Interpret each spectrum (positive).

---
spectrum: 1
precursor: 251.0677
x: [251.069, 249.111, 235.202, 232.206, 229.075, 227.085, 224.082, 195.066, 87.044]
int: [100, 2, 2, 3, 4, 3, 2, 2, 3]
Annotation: Ion formula probably C14H12NaO3+. May be an in-source fragment. Eluted at 1.9 min.

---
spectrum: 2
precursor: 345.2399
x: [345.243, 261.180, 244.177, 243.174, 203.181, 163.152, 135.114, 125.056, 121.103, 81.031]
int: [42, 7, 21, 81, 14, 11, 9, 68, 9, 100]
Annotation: C20H34NaO3+; most likely C20H34O3 as [M+Na]+. No structure assigned. Estimated probability 0.82. Eluted at 2.0 min.
Ranked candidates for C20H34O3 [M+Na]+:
  CC(C)CC(=O)OC1CC2(C)OC(C)(C)C1CC1C(C)CCC12 (11%)
  CC1=CCC2(C)CCC(O)(C(C)C)C2C(OC(=O)CC(C)C)C1 (5%)
  CCC(C)C(=O)OC(C)(C)C12CC3CC(C1)C(C(C)(C)O)(C3)C2 (4%)
  not listed (80%)
Peak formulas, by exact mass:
  81.031 = C3H6NaO+
  125.056 = C5H10NaO2+
  243.174 = C17H23O+
  345.243 = C20H34NaO3+ (precursor)

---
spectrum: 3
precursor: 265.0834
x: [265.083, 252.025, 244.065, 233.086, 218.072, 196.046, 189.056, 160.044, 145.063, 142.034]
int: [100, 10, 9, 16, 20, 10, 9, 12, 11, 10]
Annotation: The ion is C15H14NaO3+. This ion alone may not settle the call. Eluted at 2.1 min.

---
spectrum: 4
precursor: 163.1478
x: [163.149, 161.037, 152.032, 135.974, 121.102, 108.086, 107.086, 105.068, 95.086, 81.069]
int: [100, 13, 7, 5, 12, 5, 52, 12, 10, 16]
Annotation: Ion formula probably C12H19+. Eluted at 2.2 min.

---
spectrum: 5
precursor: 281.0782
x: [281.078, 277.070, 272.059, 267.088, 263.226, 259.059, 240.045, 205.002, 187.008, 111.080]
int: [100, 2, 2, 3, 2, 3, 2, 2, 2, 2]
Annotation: Ion formula probably C15H14NaO4+. This scan alone may not settle the call. Eluted at 2.0 min.

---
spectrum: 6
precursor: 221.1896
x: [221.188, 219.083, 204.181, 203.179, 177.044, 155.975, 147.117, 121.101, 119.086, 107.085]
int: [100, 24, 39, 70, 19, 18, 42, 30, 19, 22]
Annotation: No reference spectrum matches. Formula: undetermined. Losses from the precursor: H2O to 203.179. Low-mass fragments fit 147.117 C11H15+, 121.101 C9H13+, 119.086 C9H11+, 107.085 C8H11+. Eluted at 2.2 min.

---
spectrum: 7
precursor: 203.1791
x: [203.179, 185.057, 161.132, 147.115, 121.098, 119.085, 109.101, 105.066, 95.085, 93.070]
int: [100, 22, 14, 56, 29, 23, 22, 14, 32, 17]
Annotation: The ion is C15H23+. Eluted at 2.1 min.

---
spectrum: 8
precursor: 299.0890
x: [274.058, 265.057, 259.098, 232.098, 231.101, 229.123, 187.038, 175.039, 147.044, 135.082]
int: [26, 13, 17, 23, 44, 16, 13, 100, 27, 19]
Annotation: Ion formula probably C15H16NaO5+. Eluted at 2.3 min.

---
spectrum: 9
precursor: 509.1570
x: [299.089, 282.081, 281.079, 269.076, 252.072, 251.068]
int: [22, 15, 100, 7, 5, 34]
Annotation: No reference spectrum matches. Candidate ion formulas, none certain: C27H29N2O4S2+ (score 0.16, explains 100%). Eluted at 2.0 min.

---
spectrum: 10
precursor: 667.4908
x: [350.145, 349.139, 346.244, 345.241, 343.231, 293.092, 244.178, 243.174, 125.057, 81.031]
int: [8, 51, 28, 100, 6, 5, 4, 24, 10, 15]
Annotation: Ion formula probably C40H68NaO6+. Estimated probability 0.57. Eluted at 2.2 min.
Peak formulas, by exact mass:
  81.031 = C3H6NaO+
  125.057 = C5H10NaO2+
  243.174 = C17H23O+

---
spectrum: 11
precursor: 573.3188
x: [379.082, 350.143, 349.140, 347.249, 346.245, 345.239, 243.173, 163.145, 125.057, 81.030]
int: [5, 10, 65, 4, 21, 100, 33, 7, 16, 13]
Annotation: Ion formula probably C34H46NaO6+. Estimated probability 0.57. Eluted at 2.1 min.
Peak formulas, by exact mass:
  81.030 = C3H6NaO+
  125.057 = C5H10NaO2+
  243.173 = C15H24NaO+
  345.239 = C20H34NaO3+
  349.140 = C20H22NaO4+

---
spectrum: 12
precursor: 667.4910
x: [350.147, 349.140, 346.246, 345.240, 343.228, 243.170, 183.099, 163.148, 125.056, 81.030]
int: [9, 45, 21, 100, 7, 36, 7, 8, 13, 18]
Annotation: Ion formula probably C40H68NaO6+. Estimated probability 0.57. Eluted at 2.2 min.
Peak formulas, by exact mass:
  81.030 = C3H6NaO+
  163.148 = C12H19+
  183.099 = C8H16NaO3+
  343.228 = C22H31O3+
  345.240 = C20H34NaO3+

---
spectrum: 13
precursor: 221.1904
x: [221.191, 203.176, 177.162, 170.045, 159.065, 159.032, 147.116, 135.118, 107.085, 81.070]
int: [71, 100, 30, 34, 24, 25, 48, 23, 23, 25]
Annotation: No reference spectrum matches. Formula: undetermined. Low-mass fragments fit 107.085 C8H11+, 81.070 C6H9+. Eluted at 2.2 min.

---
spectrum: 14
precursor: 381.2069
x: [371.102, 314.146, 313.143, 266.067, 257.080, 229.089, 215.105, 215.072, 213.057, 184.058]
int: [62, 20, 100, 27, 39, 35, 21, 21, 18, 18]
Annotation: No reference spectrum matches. Formula: undetermined. Losses from the precursor: C5H8 to 313.143. Eluted at 2.2 min.

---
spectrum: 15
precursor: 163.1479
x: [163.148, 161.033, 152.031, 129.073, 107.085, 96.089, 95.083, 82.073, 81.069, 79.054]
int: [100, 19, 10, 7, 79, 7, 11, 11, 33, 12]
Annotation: The ion is C12H19+. This scan alone may not settle the call. Estimated probability 0.98. Eluted at 2.1 min.
Peak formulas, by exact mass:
  79.054 = C6H7+ (loss of C6H12)
  81.069 = C6H9+ (loss of C6H10)
  107.085 = C8H11+ (loss of C4H8)
  163.148 = C12H19+ (precursor)

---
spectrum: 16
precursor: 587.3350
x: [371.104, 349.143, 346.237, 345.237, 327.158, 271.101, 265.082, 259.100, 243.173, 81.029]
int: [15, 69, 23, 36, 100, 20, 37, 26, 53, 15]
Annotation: C35H48NaO6+; most likely C35H48O6 as [M+Na]+. No structure assigned. This scan alone may not settle the call. Estimated probability 0.82. Eluted at 2.2 min.
Peak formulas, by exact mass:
  243.173 = C17H23O+
  265.082 = C15H14NaO3+
  349.143 = C22H21O4+

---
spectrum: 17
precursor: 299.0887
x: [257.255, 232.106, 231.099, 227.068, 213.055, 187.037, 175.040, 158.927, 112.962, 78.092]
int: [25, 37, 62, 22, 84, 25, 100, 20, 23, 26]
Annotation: Ion formula probably C15H16NaO5+. Eluted at 2.1 min.

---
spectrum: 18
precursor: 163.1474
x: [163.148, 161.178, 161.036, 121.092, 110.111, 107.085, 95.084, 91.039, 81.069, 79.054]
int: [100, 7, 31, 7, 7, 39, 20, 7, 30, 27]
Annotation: Ion formula probably C12H19+. This scan alone may not settle the call. Eluted at 2.1 min.

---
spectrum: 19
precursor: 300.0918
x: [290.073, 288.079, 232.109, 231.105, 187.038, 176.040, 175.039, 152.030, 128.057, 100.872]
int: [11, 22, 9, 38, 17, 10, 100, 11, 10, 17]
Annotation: Ion formula probably C15H16NaO5+. What was isolated is the M+1 isotope of that ion. Estimated probability 0.64. Eluted at 2.3 min.

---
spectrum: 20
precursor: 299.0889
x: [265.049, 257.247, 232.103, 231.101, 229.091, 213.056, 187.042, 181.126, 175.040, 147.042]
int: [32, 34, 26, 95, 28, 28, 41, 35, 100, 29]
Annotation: Ion formula probably C15H16NaO5+. Some main peaks are unassigned, so the spectrum may be mixed. Eluted at 2.3 min.

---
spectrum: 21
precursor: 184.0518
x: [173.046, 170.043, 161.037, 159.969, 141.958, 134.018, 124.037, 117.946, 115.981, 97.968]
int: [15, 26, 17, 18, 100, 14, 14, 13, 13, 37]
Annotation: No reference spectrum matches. Formula: undetermined. Eluted at 1.9 min.

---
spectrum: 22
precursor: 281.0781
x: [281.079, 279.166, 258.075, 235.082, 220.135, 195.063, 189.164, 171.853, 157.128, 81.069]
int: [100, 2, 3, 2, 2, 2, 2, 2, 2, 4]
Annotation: Ion formula probably C15H14NaO4+. This scan alone may not settle the call. Eluted at 2.1 min.

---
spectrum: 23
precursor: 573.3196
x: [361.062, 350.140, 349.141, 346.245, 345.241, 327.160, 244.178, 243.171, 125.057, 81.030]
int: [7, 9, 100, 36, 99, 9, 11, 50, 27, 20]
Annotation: Ion formula probably C34H46NaO6+. Estimated probability 0.57. Eluted at 2.1 min.
Peak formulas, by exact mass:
  81.030 = C3H6NaO+
  125.057 = C5H10NaO2+
  243.171 = C15H24NaO+
  327.160 = C20H23O4+
  349.141 = C20H22NaO4+

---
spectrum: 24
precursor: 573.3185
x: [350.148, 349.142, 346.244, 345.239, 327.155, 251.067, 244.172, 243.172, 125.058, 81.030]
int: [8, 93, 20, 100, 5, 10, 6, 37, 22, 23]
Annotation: Ion formula probably C34H46NaO6+. Estimated probability 0.57. Eluted at 2.1 min.
Peak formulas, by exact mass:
  81.030 = C3H6NaO+
  125.058 = C5H10NaO2+
  243.172 = C15H24NaO+
  251.067 = C14H12NaO3+
  345.239 = C20H34NaO3+

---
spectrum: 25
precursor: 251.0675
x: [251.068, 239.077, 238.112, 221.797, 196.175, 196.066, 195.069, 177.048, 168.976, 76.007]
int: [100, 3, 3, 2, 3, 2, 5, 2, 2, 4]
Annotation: The ion is C14H12NaO3+. This ion alone may not settle the call. Eluted at 2.0 min.

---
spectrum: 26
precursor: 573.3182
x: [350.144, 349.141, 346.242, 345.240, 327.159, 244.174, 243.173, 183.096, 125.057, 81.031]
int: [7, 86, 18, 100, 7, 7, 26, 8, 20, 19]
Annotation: Ion formula probably C34H46NaO6+. Estimated probability 0.57. Eluted at 2.1 min.
Peak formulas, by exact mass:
  81.031 = C3H6NaO+
  125.057 = C5H10NaO2+
  327.159 = C20H23O4+

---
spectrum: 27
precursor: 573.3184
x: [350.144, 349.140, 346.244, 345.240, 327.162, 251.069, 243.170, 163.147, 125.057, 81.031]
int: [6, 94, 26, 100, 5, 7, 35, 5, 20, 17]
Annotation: Ion formula probably C34H46NaO6+. Estimated probability 0.57. Eluted at 2.1 min.
Peak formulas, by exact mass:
  81.031 = C3H6NaO+
  125.057 = C5H10NaO2+
  251.069 = C16H11O3+
  345.240 = C20H34NaO3+
  349.140 = C20H22NaO4+

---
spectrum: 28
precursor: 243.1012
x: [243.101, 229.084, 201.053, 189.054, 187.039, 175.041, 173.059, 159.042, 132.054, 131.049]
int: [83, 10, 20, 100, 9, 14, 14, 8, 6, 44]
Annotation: The ion is C15H15O3+. This scan alone may not settle the call. Estimated probability 0.98. Eluted at 2.1 min.
Ranked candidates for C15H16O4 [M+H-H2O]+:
  Auraptenol, C=C(C)C(O)Cc1c(OC)ccc2ccc(=O)oc12 (17%)
  not listed (83%)
Peak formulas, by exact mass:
  131.049 = C9H7O+
  173.059 = C11H9O2+ (loss of C4H6O)
  187.039 = C11H7O3+ (loss of C4H8)
  189.054 = C11H9O3+ (loss of C4H6)
  243.101 = C15H15O3+ (precursor)

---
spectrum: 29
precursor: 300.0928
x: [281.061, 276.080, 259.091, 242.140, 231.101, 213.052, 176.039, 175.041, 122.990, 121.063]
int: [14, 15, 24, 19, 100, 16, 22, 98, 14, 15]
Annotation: Ion formula probably C15H16NaO5+. What was isolated is the M+1 isotope of that ion. Eluted at 2.3 min.

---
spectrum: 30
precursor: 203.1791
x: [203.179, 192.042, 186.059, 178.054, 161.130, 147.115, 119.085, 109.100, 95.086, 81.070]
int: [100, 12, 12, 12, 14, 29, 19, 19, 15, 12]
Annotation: The ion is C15H23+. Eluted at 2.1 min.

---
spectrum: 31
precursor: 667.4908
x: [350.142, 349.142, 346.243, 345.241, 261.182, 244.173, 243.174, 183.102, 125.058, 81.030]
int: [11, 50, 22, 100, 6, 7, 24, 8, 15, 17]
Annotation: Ion formula probably C40H68NaO6+. Estimated probability 0.57. Eluted at 2.1 min.
Peak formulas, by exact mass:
  81.030 = C3H6NaO+
  125.058 = C5H10NaO2+
  183.102 = C10H15O3+
  243.174 = C17H23O+
  261.182 = C15H26NaO2+

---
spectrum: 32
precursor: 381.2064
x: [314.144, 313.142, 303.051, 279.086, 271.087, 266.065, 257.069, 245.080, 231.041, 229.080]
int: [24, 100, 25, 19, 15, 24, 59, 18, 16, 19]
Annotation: Ion formula probably C24H29O4+. Some main peaks are unassigned, so the spectrum may be mixed. Eluted at 2.2 min.

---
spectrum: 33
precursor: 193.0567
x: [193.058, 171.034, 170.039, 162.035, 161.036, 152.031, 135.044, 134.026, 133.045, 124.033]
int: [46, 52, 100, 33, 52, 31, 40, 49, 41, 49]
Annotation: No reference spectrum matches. Formula: undetermined. Eluted at 2.1 min.

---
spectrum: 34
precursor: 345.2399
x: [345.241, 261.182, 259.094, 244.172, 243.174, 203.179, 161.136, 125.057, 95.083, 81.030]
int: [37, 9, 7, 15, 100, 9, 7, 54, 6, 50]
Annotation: C20H34NaO3+; most likely C20H34O3 as [M+Na]+. No structure assigned. Estimated probability 0.81. Eluted at 2.1 min.
Ranked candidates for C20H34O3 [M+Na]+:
  CC(C)CC(=O)OC1CC2(C)OC(C)(C)C1CC1C(C)CCC12 (11%)
  CC1=CCC2(C)CCC(O)(C(C)C)C2C(OC(=O)CC(C)C)C1 (5%)
  CCC(C)C(=O)OC(C)(C)C12CC3CC(C1)C(C(C)(C)O)(C3)C2 (4%)
  not listed (80%)
Peak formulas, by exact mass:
  81.030 = C3H6NaO+
  125.057 = C5H10NaO2+
  203.179 = C15H23+
  243.174 = C17H23O+
  261.182 = C15H26NaO2+ (loss of C5H8O)
  345.241 = C20H34NaO3+ (precursor)

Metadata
Instrument: maXis 4G
Study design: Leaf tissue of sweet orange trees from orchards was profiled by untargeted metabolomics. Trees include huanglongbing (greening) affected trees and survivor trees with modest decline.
Sample metadata: run type: blank; method: maXis 4G LC-MS
Data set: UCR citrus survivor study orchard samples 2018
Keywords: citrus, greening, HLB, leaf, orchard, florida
